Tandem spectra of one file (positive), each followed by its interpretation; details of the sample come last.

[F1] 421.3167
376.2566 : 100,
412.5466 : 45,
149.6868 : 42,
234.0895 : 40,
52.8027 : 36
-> Ion formula probably C23H41N4O3+. This scan alone may not settle the call. Some main peaks are unassigned, so the spectrum may be mixed. Eluted at 73 s. CE 30.

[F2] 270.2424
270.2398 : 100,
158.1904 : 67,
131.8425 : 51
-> Ion formula C16H32NO2+; adduct and structure open. This scan alone may not settle the call. Confidence 0.94. Eluted at 73 s. CE 30.
Peaks: 270.2398 C16H32NO2+ (precursor); 158.1904 C10H24N+

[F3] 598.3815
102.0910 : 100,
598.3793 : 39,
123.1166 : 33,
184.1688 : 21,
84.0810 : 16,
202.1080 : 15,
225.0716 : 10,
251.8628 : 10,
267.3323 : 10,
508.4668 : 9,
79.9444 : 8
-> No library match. No formula scored well. Low-mass fragments fit 123.1166 C9H15+, 102.0910 C5H12NO+, 84.0810 C5H10N+. Eluted at 75 s. CE 30.

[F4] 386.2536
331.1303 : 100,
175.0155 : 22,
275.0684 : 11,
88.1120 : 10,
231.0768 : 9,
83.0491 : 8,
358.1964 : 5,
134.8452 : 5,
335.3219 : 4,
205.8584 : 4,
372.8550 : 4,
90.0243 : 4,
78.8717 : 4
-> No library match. No formula scored well. Low-mass fragments fit 88.1120 C5H14N+, 83.0491 C5H7O+. Eluted at 75 s. CE 30.

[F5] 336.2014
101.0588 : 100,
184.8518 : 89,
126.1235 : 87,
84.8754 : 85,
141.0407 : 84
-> Ion formula C15H30NO7+; adduct and structure open. This scan alone may not settle the call. Some main peaks are unassigned, so the spectrum may be mixed. Eluted at 75 s. CE 30.

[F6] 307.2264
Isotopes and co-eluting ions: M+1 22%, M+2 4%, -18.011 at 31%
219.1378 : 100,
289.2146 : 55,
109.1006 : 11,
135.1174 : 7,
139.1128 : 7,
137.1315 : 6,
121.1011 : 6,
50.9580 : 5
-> Likely formula C19H30O3 ([M+H]+, ion C19H31O3+). Confidence 0.86. Eluted at 79 s. CE 30.
Peaks: 289.2146 C19H29O2+; 219.1378 C14H19O2+; 137.1315 C10H17+; 135.1174 C10H15+; 121.1011 C9H13+; 109.1006 C8H13+

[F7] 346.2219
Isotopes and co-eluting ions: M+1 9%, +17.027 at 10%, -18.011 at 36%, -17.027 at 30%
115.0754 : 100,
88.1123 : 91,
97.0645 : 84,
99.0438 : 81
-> Ion formula probably C17H32NO6+. Confidence 0.52. Eluted at 79 s. CE 30.
Peaks: 115.0754 C6H11O2+; 99.0438 C5H7O2+; 97.0645 C6H9O+; 88.1123 C5H14N+

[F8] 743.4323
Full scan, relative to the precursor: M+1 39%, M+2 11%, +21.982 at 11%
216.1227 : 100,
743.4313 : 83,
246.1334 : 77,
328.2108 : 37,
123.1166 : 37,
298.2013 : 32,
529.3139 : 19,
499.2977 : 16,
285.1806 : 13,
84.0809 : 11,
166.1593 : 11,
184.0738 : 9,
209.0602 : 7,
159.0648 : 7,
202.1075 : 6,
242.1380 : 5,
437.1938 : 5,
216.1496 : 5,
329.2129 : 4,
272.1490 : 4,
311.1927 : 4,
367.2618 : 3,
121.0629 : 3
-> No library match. No formula scored well. Low-mass fragments fit 159.0648 C7H11O4+, 123.1166 C9H15+, 84.0809 C5H10N+. Eluted at 80 s. CE 30.

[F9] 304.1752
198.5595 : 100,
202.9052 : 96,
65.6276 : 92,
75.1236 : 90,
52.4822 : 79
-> Ion formula probably C14H26NO6+. This scan alone may not settle the call. Some main peaks are unassigned, so the spectrum may be mixed. The spectrum may be mixed. Eluted at 81 s. CE 30.

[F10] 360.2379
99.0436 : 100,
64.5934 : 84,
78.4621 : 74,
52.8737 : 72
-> Ion formula C18H34NO6+; adduct and structure open. Another ion of the same compound would help confirm this. Some main peaks are unassigned, so the spectrum may be mixed. The spectrum may be mixed. Eluted at 81 s. CE 30.

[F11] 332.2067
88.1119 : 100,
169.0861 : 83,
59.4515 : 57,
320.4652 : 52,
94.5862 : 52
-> Ion formula probably C16H30NO6+. This scan alone may not settle the call. Confidence 0.71. The spectrum may be mixed. Eluted at 81 s. CE 30.
Peaks: 169.0861 C9H13O3+; 88.1119 C5H14N+

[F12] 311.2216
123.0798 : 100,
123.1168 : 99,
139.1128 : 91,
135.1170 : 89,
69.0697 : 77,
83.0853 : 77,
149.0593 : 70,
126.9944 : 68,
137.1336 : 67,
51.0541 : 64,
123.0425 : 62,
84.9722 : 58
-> Ion formula probably C18H31O4+. This scan alone may not settle the call. Confidence 0.84. The spectrum may be mixed. Eluted at 81 s. CE 30.
Peaks: 149.0593 C9H9O2+; 135.1170 C10H15+; 123.1168 C9H15+; 123.0798 C8H11O+; 83.0853 C6H11+; 69.0697 C5H9+

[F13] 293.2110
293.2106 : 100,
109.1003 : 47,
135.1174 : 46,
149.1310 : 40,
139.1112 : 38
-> Ion formula probably C18H29O3+. This scan alone may not settle the call. Confidence 0.72. The spectrum may be mixed. Eluted at 81 s. CE 30.
Structure candidates for C18H28O3 [M+H]+, most likely first: 0.07 CC1C(C)C2OC1C1C3OC(CC3C3(O)CCCC3)C21C; 0.93 none of these
Peaks: 293.2106 C18H29O3+ (precursor); 139.1112 C9H15O+; 135.1174 C10H15+; 109.1003 C8H13+

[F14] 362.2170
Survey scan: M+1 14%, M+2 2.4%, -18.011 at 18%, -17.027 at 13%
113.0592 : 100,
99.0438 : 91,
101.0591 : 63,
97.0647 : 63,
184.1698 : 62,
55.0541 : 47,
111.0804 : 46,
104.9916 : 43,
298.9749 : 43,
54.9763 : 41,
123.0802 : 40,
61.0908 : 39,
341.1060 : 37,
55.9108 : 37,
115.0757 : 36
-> Ion formula C17H32NO7+; adduct and structure open. This scan alone may not settle the call. Confidence 0.91. Eluted at 82 s. CE 30.
Peaks: 184.1698 C11H22NO+; 123.0802 C8H11O+; 115.0757 C6H11O2+; 113.0592 C6H9O2+; 111.0804 C7H11O+; 101.0591 C5H9O2+; 99.0438 C5H7O2+; 97.0647 C6H9O+; 55.0541 C4H7+

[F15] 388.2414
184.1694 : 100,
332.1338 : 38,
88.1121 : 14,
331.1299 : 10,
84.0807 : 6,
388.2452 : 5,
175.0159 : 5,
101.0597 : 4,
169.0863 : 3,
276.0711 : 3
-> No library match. No formula scored well. Low-mass fragments fit 88.1121 C5H14N+, 84.0807 C5H10N+. The spectrum may be mixed. Eluted at 82 s. CE 30.

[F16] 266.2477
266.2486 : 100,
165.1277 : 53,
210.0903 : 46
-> Ion formula C17H32NO+; adduct and structure open. This scan alone may not settle the call. Confidence 0.95. The spectrum may be mixed. Eluted at 84 s. CE 30.
Peaks: 266.2486 C17H32NO+ (precursor); 165.1277 C11H17O+

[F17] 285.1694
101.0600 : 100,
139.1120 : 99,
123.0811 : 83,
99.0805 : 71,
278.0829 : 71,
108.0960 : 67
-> Ion formula probably C15H25O5+. Confidence 0.68. The spectrum may be mixed. Eluted at 84 s. CE 30.
Peaks: 139.1120 C9H15O+; 123.0811 C8H11O+; 101.0600 C5H9O2+; 99.0805 C6H11O+

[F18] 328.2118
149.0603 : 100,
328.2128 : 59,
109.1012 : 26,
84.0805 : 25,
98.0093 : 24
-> Ion formula probably C17H30NO5+. This scan alone may not settle the call. Confidence 0.83. The spectrum may be mixed. Eluted at 84 s. CE 30.
Peaks: 328.2128 C17H30NO5+ (precursor); 149.0603 C9H9O2+; 109.1012 C8H13+; 84.0805 C5H10N+

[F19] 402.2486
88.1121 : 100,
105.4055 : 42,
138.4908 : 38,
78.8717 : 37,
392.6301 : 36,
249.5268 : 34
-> Ion formula probably C20H36NO7+. Another ion of the same compound would help confirm this. Some main peaks are unassigned, so the spectrum may be mixed. The spectrum may be mixed. Eluted at 86 s. CE 30.

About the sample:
Source: Caenorhabditis elegans
Acquired on: Thermo Orbitrap ID-X Tribrid
Time: day 1 adult
Method: positive mode lipidomics, C18
Material: whole worms (day 1 adults)
Genotype: wild type
Medium: NGM plates with OP50, 51 mM NaCl
Run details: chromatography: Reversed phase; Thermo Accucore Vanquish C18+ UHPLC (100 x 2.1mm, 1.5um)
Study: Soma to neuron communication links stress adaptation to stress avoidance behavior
